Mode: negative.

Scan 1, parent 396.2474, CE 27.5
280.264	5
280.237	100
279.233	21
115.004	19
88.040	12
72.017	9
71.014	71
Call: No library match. No confident formula. Low-mass fragments fit 115.004 C4H3O4-, 88.040 C3H6NO2-, 71.014 C3H3O2-.

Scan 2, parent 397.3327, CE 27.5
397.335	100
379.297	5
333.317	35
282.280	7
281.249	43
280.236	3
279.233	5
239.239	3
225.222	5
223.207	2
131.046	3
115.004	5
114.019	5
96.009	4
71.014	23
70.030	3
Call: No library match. Tentative formulas, best first: C24H45O4- (score 0.83, explains 61%). Assuming C24H45O4-: fragments: 333.317 C23H41O-, 281.249 C18H33O2-, 279.233 C18H31O2-, 239.239 C16H31O-, 225.222 C15H29O-, 223.207 C15H27O-, 115.004 C4H3O4-, 71.014 C3H3O2-. Losses from the precursor: CH2O2 + H2O to 333.317.

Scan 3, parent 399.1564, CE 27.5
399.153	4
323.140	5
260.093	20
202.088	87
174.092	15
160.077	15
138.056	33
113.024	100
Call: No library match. Tentative formulas, best first: C21H23N2O6- (score 0.89, explains 100%). If right, neutral C21H24N2O6, [M-H]-. Assuming C21H23N2O6-: peaks explained: 323.140 C19H19N2O3-, 260.093 C14H14NO4-, 202.088 C12H12NO2-, 174.092 C11H12NO-, 160.077 C10H10NO-, 138.056 C7H8NO2-, 113.024 C5H5O3-.

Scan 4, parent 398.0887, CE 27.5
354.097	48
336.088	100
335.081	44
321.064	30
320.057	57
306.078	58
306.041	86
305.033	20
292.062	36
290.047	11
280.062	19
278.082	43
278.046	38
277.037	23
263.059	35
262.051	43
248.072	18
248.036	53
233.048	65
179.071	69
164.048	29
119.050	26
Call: Tentative composition C20H16NO8-.
Assigned peaks: m/z 119.050 C8H7O-; m/z 164.048 C9H8O3-•; m/z 179.071 C10H11O3-; m/z 248.072 C16H10NO2-; m/z 263.059 C16H9NO3-•; m/z 278.082 C17H12NO3-; m/z 280.062 C16H10NO4-; m/z 292.062 C17H10NO4-; m/z 306.078 C18H12NO4-; m/z 320.057 C18H10NO5-; m/z 321.064 C18H11NO5-•; m/z 335.081 C19H13NO5-•; m/z 336.088 C19H14NO5-; m/z 354.097 C19H16NO6-

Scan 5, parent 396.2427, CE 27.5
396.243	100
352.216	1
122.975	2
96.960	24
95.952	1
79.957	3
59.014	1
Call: Likely formula C18H39NO6S ([M-H]-, ion C18H38NO6S-). Likely class: Organic sulfuric acids and derivatives.
Structure candidates for C18H39NO6S [M-H]-, most likely first: 0.42 CCCCCCCCCCCCOCCN(CCO)CCOS(=O)(=O)O; 0.58 something else
Assigned peaks: m/z 96.960 HO4S-; m/z 122.975 C2H3O4S-; m/z 396.243 C18H38NO6S- precursor

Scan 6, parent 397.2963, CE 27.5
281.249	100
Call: Tentative composition C23H41O5-.
Assigned peaks: m/z 281.249 C18H33O2-

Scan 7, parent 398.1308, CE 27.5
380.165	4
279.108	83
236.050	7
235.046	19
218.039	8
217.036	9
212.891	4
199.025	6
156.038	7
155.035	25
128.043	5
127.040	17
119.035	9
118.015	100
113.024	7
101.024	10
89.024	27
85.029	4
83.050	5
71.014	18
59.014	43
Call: Tentative composition C14H24NO12-.
Assigned peaks: m/z 59.014 C2H3O2-; m/z 71.014 C3H3O2-; m/z 83.050 C5H7O-; m/z 89.024 C3H5O3-; m/z 101.024 C4H5O3-; m/z 113.024 C5H5O3-; m/z 118.015 C3H4NO4-; m/z 119.035 C4H7O4-; m/z 127.040 C6H7O3-; m/z 155.035 C7H7O4-; m/z 199.025 C8H7O6-; m/z 217.036 C8H9O7-; m/z 235.046 C8H11O8-; m/z 279.108 C11H19O8-

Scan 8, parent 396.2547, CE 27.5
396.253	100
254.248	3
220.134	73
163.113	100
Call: Likely formula C25H35NO3 ([M-H]-, ion C25H34NO3-).
Structure candidates for C25H35NO3 [M-H]-, most likely first: 0.15 CCCCOc1ccc(NC(=O)CCCOc2ccc(C(C)(C)CC)cc2)cc1; 0.85 something else
Assigned peaks: m/z 163.113 C11H15O-; m/z 220.134 C13H18NO2-; m/z 396.253 C25H34NO3- precursor

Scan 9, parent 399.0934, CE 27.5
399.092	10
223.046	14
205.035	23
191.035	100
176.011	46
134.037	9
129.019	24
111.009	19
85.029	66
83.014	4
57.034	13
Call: Tentatively COc1cc(C=CC(=O)OC(C(=O)O)C(O)C(OC)C(O)C(=O)O)ccc1O or a related isomer (C17H20O11, [M-H]-).
Structure candidates for C17H20O11 [M-H]-, most likely first: 0.31 COc1cc(C=CC(=O)OC(C(=O)O)C(O)C(OC)C(O)C(=O)O)ccc1O; 0.69 something else
Assigned peaks: m/z 57.034 C3H5O-; m/z 83.014 C4H3O2-; m/z 85.029 C4H5O2-; m/z 111.009 C5H3O3-; m/z 129.019 C5H5O4-; m/z 191.035 C10H7O4-; m/z 205.035 C7H9O7-; m/z 223.046 C7H11O8-; m/z 399.092 C17H19O11- precursor

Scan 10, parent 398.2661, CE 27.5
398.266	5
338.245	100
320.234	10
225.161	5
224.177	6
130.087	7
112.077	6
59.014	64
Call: Tentative composition C20H36N3O5-.
Assigned peaks: m/z 59.014 C2H3O2-; m/z 112.077 C6H10NO-; m/z 130.087 C6H12NO2-; m/z 224.177 C12H22N3O-; m/z 225.161 C12H21N2O2-; m/z 320.234 C18H30N3O2-; m/z 338.245 C18H32N3O3-; m/z 398.266 C20H36N3O5- precursor

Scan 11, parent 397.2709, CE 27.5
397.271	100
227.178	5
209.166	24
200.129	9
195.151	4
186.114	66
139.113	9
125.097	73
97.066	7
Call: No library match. Tentative formulas, best first: C21H37N2O5- (score 0.88, explains 88%). Assuming C21H37N2O5-: assigned ions: 209.166 C12H21N2O-, 200.129 C10H18NO3-, 195.151 C11H19N2O-, 186.114 C9H16NO3-, 139.113 C9H15O-, 125.097 C8H13O-, 97.066 C6H9O-.

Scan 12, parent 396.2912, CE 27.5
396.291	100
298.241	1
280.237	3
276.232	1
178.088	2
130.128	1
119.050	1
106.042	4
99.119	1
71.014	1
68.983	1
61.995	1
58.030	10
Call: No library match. Tentative formulas, best first: C26H38NO2- (score 0.84, explains 58%). If right, neutral C26H39NO2, [M-H]-. Assuming C26H38NO2-: fragment formulas: 178.088 C10H12NO2-, 119.050 C8H7O-, 71.014 C3H3O2-, 58.030 C2H4NO-.

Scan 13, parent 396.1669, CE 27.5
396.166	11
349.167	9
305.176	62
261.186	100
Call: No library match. Tentative formulas, best first: C19H26NO8- (score 0.84, explains 67%). Assuming C19H26NO8-: assigned ions: 305.176 C18H25O4-, 261.186 C17H25O2-.

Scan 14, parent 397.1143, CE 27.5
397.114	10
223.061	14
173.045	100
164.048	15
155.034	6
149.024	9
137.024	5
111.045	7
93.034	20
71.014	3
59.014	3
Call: Tentatively 4-Sinapoylquinic acid, COc1cc(C=CC(=O)OC2C(O)CC(O)(C(=O)O)CC2O)cc(OC)c1O or a related isomer (C18H22O10, [M-H]-). Likely class: Organooxygen compounds.
Structure candidates for C18H22O10 [M-H]-, most likely first: 0.30 4-Sinapoylquinic acid, COc1cc(C=CC(=O)OC2C(O)CC(O)(C(=O)O)CC2O)cc(OC)c1O; 0.08 3-O-sinapoylquinic acid, COc1cc(C=CC(=O)OC2CC(O)(C(=O)O)CC(O)C2O)cc(OC)c1O; 0.62 something else
Assigned peaks: m/z 93.034 C6H5O-; m/z 111.045 C6H7O2-; m/z 137.024 C7H5O3-; m/z 149.024 C8H5O3-; m/z 155.034 C7H7O4-; m/z 164.048 C9H8O3-•; m/z 173.045 C7H9O5-; m/z 223.061 C11H11O5-; m/z 397.114 C18H21O10- precursor

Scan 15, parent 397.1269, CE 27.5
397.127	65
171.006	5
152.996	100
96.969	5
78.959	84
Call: Tentative composition C15H26O10P-. Likely class: Glycerophospholipids.
Assigned peaks: m/z 78.959 O3P-; m/z 96.969 H2O4P-; m/z 152.996 C3H6O5P-; m/z 171.006 C3H8O6P-; m/z 397.127 C15H26O10P- precursor

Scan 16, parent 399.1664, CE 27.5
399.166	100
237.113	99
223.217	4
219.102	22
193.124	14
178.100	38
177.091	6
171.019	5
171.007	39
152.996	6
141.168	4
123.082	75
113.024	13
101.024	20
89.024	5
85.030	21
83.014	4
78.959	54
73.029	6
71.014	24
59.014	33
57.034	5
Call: Likely formula C19H28O9 ([M-H]-, ion C19H27O9-).
Structure candidates for C19H28O9 [M-H]-, most likely first: 0.12 Hexose +, CC1=CC(=O)CC(C)(C)C1(O)C=CC(=O)COC1OC(CO)C(O)C(O)C1O; 0.04 Cc1ccc(OC2CCC(OC3OC(CO)C(O)C(O)C3O)C(CO)O2)cc1; 0.03 COc1cc(CCC=CCOC2OC(CO)C(O)C(O)C2O)cc(OC)c1O; 0.81 something else
Assigned peaks: m/z 57.034 C3H5O-; m/z 59.014 C2H3O2-; m/z 71.014 C3H3O2-; m/z 73.029 C3H5O2-; m/z 83.014 C4H3O2-; m/z 85.030 C4H5O2-; m/z 89.024 C3H5O3-; m/z 101.024 C4H5O3-; m/z 113.024 C5H5O3-; m/z 123.082 C8H11O-; m/z 177.091 C11H13O2-; m/z 178.100 C11H14O2-•; m/z 193.124 C12H17O2-; m/z 219.102 C13H15O3-; m/z 237.113 C13H17O4-; m/z 399.166 C19H27O9- precursor

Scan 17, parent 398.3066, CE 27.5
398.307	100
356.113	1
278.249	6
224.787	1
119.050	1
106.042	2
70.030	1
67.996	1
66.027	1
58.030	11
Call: A weak lead: FA 18:2 amide of tyramine, C26H41NO2, [M-H]-.
Assigned peaks: m/z 58.030 C2H4NO-; m/z 70.030 C3H4NO-; m/z 106.042 C7H6O-•; m/z 119.050 C8H7O-; m/z 278.249 C18H32NO-; m/z 398.307 C26H40NO2- precursor

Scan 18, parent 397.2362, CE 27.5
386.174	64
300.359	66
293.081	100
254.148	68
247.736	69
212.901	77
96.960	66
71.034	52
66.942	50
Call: Tentative composition C18H38O7P-.

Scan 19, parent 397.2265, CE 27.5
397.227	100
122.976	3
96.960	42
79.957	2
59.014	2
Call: Tentatively 2-[2-(2-dodecoxyethoxy)ethoxy]ethyl hydrogen sulfate, CCCCCCCCCCCCOCCOCCOCCOS(=O)(=O)O or a related isomer (C18H38O7S, [M-H]-).
Structure candidates for C18H38O7S [M-H]-, most likely first: 0.59 2-[2-(2-dodecoxyethoxy)ethoxy]ethyl hydrogen sulfate, CCCCCCCCCCCCOCCOCCOCCOS(=O)(=O)O; 0.41 something else
Assigned peaks: m/z 59.014 C2H3O2-; m/z 96.960 HO4S-; m/z 122.976 C2H3O4S-; m/z 397.227 C18H37O7S- precursor

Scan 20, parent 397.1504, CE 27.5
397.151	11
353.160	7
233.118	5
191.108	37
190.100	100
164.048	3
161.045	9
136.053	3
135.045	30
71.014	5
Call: Tentatively CC(C)=CCc1c(OC2OC(CO)C(O)C(O)C2O)ccc(O)c1CC(=O)O or a related isomer (C19H26O9, [M-H]-). Likely class: Organooxygen compounds.
Structure candidates for C19H26O9 [M-H]-, most likely first: 0.11 CC(C)=CCc1c(OC2OC(CO)C(O)C(O)C2O)ccc(O)c1CC(=O)O; 0.03 CC(C)=CCc1cc(OC2OC(CO)C(O)C(O)C2O)c(CC(=O)O)cc1O (in silico); 0.86 something else
Assigned peaks: m/z 71.014 C3H3O2-; m/z 135.045 C8H7O2-; m/z 161.045 C6H9O5-; m/z 190.100 C12H14O2-•; m/z 191.108 C12H15O2-; m/z 233.118 C14H17O3-; m/z 353.160 C18H25O7-; m/z 397.151 C19H25O9- precursor

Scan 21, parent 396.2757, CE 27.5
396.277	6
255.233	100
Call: Likely formula C22H39NO5 ([M-H]-, ion C22H38NO5-).
Assigned peaks: m/z 255.233 C16H31O2-; m/z 396.277 C22H38NO5- precursor

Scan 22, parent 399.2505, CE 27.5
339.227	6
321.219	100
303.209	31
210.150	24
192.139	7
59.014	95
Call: Tentative composition C20H35N2O6-.
Assigned peaks: m/z 59.014 C2H3O2-; m/z 192.139 C12H18NO-; m/z 210.150 C12H20NO2-; m/z 303.209 C18H27N2O2-; m/z 321.219 C18H29N2O3-

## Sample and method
Organism listed for the study: Coptis chinensis
MS platform: Q Exactive
Study: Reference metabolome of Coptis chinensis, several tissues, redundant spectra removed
